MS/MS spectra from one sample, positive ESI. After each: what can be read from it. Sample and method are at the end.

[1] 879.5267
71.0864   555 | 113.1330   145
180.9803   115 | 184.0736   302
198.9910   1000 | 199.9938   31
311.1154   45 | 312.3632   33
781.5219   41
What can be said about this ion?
Low-mass fragments fit 113.1330 C8H17+, 71.0864 C5H11+. It comes off at 15.3 min.

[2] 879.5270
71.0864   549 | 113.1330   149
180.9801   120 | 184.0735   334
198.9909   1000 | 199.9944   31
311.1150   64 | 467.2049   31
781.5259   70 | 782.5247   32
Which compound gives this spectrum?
Low-mass fragments fit 113.1330 C8H17+, 71.0864 C5H11+. It comes off at 14.7 min.

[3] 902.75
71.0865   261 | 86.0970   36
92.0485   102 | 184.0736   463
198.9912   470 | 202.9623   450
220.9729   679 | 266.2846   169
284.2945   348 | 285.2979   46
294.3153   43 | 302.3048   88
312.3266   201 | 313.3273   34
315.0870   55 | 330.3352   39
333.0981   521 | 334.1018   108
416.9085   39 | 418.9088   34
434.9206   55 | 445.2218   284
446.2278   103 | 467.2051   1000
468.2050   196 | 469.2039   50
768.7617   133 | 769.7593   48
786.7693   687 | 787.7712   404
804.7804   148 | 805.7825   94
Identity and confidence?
Low-mass fragments fit 71.0865 C5H11+. It comes off at 14.7 min.

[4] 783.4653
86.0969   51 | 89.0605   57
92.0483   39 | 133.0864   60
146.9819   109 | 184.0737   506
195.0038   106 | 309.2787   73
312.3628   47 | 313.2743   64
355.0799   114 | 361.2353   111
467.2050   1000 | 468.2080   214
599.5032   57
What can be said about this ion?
Low-mass fragments fit 133.0864 C6H13O3+, 89.0605 C4H9O2+, 86.0969 C5H12N+. It comes off at 15.6 min.

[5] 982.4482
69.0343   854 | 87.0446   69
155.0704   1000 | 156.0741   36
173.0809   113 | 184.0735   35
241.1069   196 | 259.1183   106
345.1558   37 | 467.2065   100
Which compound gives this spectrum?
Low-mass fragments fit 87.0446 C4H7O2+, 69.0343 C4H5O+. It comes off at 14.9 min.

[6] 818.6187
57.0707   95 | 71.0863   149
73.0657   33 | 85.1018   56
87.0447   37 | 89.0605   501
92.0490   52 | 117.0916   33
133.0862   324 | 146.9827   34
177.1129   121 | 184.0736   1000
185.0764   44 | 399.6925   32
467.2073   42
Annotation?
Low-mass fragments fit 133.0862 C6H13O3+, 89.0605 C4H9O2+, 85.1018 C6H13+, 71.0863 C5H11+, 57.0707 C4H9+. Commonly read as 133.0862 (polyethylene glycol unit), 89.0605 (polyethylene glycol unit), though other structures fit. It comes off at 15.0 min.

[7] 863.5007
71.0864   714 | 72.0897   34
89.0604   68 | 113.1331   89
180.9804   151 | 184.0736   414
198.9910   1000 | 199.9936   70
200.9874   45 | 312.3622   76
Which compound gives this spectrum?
Low-mass fragments fit 113.1331 C8H17+, 89.0604 C4H9O2+, 71.0864 C5H11+. It comes off at 15.3 min.

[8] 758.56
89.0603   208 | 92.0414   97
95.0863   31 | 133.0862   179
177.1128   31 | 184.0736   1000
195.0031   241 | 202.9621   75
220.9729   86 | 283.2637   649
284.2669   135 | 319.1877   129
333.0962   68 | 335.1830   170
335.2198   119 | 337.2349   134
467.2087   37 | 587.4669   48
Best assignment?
Low-mass fragments fit 133.0862 C6H13O3+, 89.0603 C4H9O2+. Commonly read as 133.0862 (polyethylene glycol unit), 89.0603 (polyethylene glycol unit), though other structures fit. It comes off at 14.6 min.

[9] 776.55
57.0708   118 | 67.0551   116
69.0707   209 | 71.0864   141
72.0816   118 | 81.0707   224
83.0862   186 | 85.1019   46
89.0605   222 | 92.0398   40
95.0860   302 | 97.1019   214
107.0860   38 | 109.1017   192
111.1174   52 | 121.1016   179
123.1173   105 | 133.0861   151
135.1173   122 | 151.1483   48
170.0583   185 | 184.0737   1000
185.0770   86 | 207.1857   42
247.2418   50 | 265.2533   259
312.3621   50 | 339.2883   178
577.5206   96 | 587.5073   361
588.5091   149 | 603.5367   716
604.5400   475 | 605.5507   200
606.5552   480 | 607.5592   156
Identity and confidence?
Low-mass fragments fit 135.1173 C10H15+, 123.1173 C9H15+, 121.1016 C9H13+, 111.1174 C8H15+, 109.1017 C8H13+, 97.1019 C7H13+, 95.0860 C7H11+, 89.0605 C4H9O2+, 83.0862 C6H11+, 81.0707 C6H9+, 72.0816 C4H10N+, 71.0864 C5H11+, 69.0707 C5H9+, 67.0551 C5H7+. Commonly read as 89.0605 (polyethylene glycol unit), though other structures fit. It comes off at 15.5 min.

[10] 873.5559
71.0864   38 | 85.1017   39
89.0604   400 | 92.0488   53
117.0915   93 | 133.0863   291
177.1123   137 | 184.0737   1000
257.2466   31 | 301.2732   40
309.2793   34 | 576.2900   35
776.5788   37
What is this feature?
Low-mass fragments fit 133.0863 C6H13O3+, 117.0915 C6H13O2+, 89.0604 C4H9O2+. Commonly read as 133.0863 (polyethylene glycol unit), 89.0604 (polyethylene glycol unit), though other structures fit. It comes off at 14.6 min.

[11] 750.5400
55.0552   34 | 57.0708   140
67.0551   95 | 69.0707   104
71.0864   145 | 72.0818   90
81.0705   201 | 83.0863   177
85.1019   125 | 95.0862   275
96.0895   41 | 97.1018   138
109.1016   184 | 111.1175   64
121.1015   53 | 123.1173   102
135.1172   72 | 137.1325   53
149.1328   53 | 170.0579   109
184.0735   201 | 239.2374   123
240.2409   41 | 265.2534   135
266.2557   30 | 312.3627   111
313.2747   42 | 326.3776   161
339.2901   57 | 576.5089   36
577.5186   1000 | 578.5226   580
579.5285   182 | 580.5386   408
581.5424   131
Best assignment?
Low-mass fragments fit 149.1328 C11H17+, 137.1325 C10H17+, 135.1172 C10H15+, 123.1173 C9H15+, 121.1015 C9H13+, 111.1175 C8H15+, 109.1016 C8H13+, 97.1018 C7H13+, 95.0862 C7H11+, 85.1019 C6H13+, 83.0863 C6H11+, 81.0705 C6H9+, 71.0864 C5H11+, 69.0707 C5H9+, 67.0551 C5H7+. It comes off at 15.7 min.

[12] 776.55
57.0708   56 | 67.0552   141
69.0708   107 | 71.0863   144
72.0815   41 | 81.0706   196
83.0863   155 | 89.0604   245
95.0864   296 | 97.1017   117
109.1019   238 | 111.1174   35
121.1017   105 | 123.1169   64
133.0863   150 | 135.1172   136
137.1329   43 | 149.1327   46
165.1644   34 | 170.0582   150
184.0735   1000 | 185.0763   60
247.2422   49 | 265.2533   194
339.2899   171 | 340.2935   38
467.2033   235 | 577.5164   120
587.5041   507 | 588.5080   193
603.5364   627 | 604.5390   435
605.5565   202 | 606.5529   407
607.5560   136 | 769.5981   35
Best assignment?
Low-mass fragments fit 135.1172 C10H15+, 133.0863 C6H13O3+, 123.1169 C9H15+, 121.1017 C9H13+, 109.1019 C8H13+, 97.1017 C7H13+, 95.0864 C7H11+, 89.0604 C4H9O2+, 83.0863 C6H11+, 81.0706 C6H9+, 71.0863 C5H11+, 69.0708 C5H9+, 57.0708 C4H9+. Commonly read as 133.0863 (polyethylene glycol unit), 89.0604 (polyethylene glycol unit), though other structures fit. It comes off at 14.8 min.

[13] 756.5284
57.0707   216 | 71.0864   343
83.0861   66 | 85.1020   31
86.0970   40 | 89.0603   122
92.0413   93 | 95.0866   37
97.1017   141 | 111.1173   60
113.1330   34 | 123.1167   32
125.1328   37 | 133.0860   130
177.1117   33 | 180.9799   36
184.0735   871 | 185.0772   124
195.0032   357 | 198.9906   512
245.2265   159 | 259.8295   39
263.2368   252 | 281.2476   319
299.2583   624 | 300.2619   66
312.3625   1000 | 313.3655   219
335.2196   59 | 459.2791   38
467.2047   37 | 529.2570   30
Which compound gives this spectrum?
Low-mass fragments fit 111.1173 C8H15+, 97.1017 C7H13+, 89.0603 C4H9O2+, 83.0861 C6H11+, 71.0864 C5H11+, 57.0707 C4H9+. It comes off at 15.6 min.

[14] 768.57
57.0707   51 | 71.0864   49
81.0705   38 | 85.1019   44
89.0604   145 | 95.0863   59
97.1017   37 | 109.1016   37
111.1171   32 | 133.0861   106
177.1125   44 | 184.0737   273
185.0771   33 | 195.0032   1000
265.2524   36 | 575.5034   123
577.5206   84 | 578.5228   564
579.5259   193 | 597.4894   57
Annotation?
Low-mass fragments fit 133.0861 C6H13O3+, 95.0863 C7H11+, 89.0604 C4H9O2+, 57.0707 C4H9+. It comes off at 14.9 min.

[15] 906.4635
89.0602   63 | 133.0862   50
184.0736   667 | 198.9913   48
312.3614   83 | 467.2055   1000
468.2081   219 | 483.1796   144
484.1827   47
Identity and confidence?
Low-mass fragments fit 133.0862 C6H13O3+, 89.0602 C4H9O2+. It comes off at 15.4 min.

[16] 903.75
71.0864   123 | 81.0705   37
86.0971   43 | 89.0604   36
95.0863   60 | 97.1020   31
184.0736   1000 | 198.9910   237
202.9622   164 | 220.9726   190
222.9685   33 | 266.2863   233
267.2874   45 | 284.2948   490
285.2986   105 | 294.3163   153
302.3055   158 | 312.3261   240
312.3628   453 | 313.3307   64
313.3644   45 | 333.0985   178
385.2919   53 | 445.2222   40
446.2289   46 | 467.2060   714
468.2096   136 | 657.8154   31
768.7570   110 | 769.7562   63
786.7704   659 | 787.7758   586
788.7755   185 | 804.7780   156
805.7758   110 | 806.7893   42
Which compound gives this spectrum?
Low-mass fragments fit 95.0863 C7H11+, 71.0864 C5H11+. It comes off at 15.2 min.

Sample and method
Sample origin: Nostoc punctiforme
Instrument: Q Exactive
Preparation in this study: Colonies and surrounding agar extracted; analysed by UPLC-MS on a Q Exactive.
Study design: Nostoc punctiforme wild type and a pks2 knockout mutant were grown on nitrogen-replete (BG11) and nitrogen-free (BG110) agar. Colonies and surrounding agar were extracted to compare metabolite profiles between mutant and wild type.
This injection: genotype: wild type; strain: ATCC 29133 (PCC 73102)
Title: Nostoc punctiforme ATCC 29133
